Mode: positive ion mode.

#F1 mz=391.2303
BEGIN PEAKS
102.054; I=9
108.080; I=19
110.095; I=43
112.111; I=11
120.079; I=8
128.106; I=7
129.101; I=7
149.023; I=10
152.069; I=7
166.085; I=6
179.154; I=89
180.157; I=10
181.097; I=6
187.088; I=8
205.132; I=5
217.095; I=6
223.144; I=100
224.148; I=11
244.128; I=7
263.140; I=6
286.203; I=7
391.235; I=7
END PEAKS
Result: Fragments with one fitting formula: 112.111 C7H14N+, 102.054 C4H8NO2+. No confident formula. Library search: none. Retention time: 4.0 min.

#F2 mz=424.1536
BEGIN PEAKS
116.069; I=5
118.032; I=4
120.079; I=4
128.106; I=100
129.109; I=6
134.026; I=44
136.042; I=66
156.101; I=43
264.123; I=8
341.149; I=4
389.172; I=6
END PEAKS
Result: Tentative formulas, best first: C24H26NO4S+ (87% of fragment height). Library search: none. Retention time: 4.0 min.

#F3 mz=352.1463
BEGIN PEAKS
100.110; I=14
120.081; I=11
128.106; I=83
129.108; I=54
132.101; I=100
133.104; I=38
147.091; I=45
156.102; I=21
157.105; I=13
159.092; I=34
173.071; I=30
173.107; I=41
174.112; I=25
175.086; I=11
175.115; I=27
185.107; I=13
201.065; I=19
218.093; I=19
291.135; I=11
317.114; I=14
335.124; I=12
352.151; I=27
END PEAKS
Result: [M+H]+ of C16H21N3O6; best candidate, uncertain: Cc1cc2nc(C(N)=O)c(=O)n(CC(O)C(O)C(O)CO)c2cc1C. A better scan would help confirm this. Estimated probability 0.54. Retention time: 4.2 min.
Structure candidates for C16H21N3O6 [M+H]+, most likely first: Cc1cc2nc(C(N)=O)c(=O)n(CC(O)C(O)C(O)CO)c2cc1C 0.54; Cc1ccc2nc(C(N)=O)c(=O)n(CC(O)C(O)C(O)CO)c2c1C 0.07; other 0.39
Annotated peaks: m/z 100.110 C6H14N+; m/z 120.081 C8H10N+; m/z 128.106 C7H14NO+; m/z 132.101 C6H14NO2+; m/z 147.091 C9H11N2+; m/z 156.102 C8H14NO2+ (loss of C8H8N2O4); m/z 159.092 C10H11N2+ (loss of C6H11NO6); m/z 173.071 C10H9N2O+ (loss of C6H13NO5); m/z 173.107 C11H13N2+ (loss of C5H9NO6); m/z 174.112 C8H16NO3+ (loss of C8H6N2O3); m/z 175.086 C10H11N2O+ (loss of C6H11NO5); m/z 185.107 C12H13N2+ (loss of C4H9NO6); m/z 201.065 C11H9N2O2+ (loss of C5H13NO4); m/z 291.135 C15H19N2O4+ (loss of CH3NO2); m/z 317.114 C16H17N2O5+ (loss of H2O + NH3); m/z 335.124 C16H19N2O6+ (loss of NH3); m/z 352.151 precursor

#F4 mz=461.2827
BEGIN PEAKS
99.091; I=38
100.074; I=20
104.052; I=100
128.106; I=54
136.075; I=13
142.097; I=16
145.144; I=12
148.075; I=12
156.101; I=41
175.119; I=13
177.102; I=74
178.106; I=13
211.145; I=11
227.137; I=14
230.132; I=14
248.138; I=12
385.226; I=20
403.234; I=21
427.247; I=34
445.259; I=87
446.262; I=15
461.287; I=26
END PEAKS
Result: Fragments with one fitting formula: 145.144 C6H17N4+, 99.091 C5H11N2+. No confident formula. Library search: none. Retention time: 4.2 min.

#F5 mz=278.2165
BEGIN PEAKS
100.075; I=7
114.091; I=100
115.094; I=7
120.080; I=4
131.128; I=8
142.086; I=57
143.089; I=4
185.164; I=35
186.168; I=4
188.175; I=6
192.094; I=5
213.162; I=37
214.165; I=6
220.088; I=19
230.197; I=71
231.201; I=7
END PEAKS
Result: Fragments with one fitting formula: 131.128 C5H15N4+. Tentative formulas, best first: C11H28N5O3+ (68% of fragment height). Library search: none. Retention time: 4.2 min.

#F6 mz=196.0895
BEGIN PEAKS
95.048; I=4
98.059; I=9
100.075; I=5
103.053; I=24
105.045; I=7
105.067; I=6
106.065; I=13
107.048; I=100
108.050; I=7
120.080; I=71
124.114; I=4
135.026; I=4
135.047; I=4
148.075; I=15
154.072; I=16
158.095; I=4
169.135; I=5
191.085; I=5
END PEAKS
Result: Tentative formulas, best first: C9H14N3S+ (51% of fragment height). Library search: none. Retention time: 4.2 min.

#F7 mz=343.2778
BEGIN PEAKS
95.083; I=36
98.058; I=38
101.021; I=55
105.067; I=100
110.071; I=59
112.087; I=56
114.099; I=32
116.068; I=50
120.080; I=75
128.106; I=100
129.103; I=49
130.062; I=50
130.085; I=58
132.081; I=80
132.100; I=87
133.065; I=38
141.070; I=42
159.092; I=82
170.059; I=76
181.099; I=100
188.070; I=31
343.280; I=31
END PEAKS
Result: Fragments with one fitting formula: 129.103 C6H13N2O+, 116.068 C5H10NO2+. No confident formula. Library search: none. Retention time: 4.3 min.

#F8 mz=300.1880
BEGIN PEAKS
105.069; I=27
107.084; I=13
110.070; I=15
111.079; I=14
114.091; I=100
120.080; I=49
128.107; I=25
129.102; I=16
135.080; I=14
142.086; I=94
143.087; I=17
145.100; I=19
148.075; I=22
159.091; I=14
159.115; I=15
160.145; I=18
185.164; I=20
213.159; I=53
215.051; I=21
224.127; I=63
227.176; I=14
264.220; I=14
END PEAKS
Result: Fragments with one fitting formula: 160.145 C7H18N3O+. No confident formula. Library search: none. Retention time: 4.3 min.

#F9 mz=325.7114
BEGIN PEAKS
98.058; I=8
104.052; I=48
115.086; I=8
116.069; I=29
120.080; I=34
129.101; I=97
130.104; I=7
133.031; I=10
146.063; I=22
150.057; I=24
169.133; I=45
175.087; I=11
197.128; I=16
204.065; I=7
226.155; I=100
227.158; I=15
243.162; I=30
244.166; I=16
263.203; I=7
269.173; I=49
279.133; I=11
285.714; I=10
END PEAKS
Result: Fragments with one fitting formula: 116.069 C5H10NO2+, 115.086 C5H11N2O+. No confident formula. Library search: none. Retention time: 4.3 min.

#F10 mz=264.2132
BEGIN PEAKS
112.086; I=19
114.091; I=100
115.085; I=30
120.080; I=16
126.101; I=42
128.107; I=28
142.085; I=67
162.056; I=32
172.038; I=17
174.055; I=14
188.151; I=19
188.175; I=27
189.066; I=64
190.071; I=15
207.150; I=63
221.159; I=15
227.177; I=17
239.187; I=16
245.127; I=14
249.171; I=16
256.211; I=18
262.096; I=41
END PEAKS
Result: No confident formula. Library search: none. Retention time: 4.3 min.

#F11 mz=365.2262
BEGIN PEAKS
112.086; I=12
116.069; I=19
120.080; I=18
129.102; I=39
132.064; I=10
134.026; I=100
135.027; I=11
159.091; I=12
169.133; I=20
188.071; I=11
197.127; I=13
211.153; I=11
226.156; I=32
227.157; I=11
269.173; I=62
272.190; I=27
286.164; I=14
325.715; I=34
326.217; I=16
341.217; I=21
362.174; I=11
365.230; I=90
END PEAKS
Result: Fragments with one fitting formula: 132.064 C5H10NO3+, 116.069 C5H10NO2+. No confident formula. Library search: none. Retention time: 4.4 min.

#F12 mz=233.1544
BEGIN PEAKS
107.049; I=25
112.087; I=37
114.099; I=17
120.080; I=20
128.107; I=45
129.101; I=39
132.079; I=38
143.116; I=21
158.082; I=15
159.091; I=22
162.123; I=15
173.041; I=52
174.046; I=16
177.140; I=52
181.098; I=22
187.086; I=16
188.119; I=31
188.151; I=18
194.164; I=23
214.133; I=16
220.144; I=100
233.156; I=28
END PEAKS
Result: No confident formula. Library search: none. Retention time: 4.4 min.

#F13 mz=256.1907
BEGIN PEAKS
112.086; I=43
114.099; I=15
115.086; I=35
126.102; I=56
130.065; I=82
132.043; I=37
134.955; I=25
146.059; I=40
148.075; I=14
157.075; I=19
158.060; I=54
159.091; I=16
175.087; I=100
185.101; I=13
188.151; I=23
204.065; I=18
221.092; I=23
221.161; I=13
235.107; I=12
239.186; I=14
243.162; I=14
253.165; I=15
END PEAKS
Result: No confident formula. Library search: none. Retention time: 4.4 min.

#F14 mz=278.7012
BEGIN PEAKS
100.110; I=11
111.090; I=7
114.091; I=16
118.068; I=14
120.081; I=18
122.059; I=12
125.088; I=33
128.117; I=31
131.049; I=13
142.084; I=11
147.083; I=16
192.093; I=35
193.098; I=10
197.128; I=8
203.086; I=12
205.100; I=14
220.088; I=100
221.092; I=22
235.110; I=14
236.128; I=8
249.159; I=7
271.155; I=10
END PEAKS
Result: No confident formula. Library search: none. Retention time: 4.4 min.

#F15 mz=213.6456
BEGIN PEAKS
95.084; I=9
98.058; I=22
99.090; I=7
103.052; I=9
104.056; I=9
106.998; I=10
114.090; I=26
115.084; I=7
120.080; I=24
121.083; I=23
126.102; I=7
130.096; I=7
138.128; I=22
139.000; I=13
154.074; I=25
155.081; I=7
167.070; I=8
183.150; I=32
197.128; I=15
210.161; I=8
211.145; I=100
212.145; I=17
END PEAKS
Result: No confident formula. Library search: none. Retention time: 4.5 min.

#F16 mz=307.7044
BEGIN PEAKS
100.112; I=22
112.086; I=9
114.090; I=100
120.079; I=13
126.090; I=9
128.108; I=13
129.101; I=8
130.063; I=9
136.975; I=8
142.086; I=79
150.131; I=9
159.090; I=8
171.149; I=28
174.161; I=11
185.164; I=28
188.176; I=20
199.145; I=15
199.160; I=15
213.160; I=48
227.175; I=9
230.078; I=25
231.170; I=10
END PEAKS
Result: Fragments with one fitting formula: 100.112 C6H14N+. No confident formula. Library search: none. Retention time: 4.5 min.

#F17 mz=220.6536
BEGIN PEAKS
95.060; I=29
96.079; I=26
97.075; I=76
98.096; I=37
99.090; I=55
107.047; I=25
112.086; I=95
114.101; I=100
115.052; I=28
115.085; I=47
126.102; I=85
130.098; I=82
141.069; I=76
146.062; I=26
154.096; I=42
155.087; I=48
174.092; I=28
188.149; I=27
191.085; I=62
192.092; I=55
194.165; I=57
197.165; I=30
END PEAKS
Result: No confident formula. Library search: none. Retention time: 4.7 min.

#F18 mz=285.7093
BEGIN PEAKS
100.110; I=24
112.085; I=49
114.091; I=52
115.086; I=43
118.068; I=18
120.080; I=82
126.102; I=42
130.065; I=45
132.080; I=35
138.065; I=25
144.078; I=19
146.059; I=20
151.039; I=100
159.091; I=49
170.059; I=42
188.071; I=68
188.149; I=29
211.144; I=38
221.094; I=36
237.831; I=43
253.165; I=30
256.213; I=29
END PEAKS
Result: No confident formula. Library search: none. Retention time: 4.7 min.

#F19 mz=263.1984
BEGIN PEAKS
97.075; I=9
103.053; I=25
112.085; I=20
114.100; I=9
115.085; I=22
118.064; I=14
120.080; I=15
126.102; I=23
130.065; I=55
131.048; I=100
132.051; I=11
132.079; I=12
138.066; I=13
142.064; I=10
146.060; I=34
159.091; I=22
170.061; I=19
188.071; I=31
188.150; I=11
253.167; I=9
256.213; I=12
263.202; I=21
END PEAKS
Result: Fragments with one fitting formula: 115.085 C5H11N2O+, 114.100 C5H12N3+. No confident formula. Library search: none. Retention time: 4.7 min.

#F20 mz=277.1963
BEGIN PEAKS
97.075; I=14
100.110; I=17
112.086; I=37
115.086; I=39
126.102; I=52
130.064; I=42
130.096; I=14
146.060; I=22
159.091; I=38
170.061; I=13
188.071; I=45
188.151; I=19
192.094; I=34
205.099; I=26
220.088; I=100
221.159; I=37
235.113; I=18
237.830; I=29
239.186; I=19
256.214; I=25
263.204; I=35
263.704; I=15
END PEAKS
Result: Fragments with one fitting formula: 115.086 C5H11N2O+, 100.110 C6H14N+. No confident formula. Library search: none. Retention time: 4.7 min.

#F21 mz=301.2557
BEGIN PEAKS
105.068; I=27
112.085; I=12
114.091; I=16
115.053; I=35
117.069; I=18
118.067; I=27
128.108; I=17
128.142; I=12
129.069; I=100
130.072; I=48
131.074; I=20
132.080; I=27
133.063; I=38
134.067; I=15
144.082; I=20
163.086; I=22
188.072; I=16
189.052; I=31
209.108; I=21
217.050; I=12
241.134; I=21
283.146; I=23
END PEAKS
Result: Fragments with one fitting formula: 128.142 C8H18N+. No confident formula. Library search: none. Retention time: 4.8 min.

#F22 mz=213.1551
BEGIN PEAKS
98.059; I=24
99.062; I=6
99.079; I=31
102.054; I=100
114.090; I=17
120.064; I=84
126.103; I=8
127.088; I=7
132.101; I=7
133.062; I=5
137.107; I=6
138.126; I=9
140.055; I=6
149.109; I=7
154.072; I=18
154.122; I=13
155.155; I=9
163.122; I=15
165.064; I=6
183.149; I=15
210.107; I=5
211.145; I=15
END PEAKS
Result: No confident formula. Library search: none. Retention time: 4.8 min.

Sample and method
Species: Photorhabdus or Xenorhabdus
Instrument: impact
Preparation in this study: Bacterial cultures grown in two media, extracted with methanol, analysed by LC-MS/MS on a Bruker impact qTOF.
Material: bacterial culture extract
Method: Bruker impact qTOF LC-MS/MS
Extract: methanol
Title: PhotoXeno Thai screen
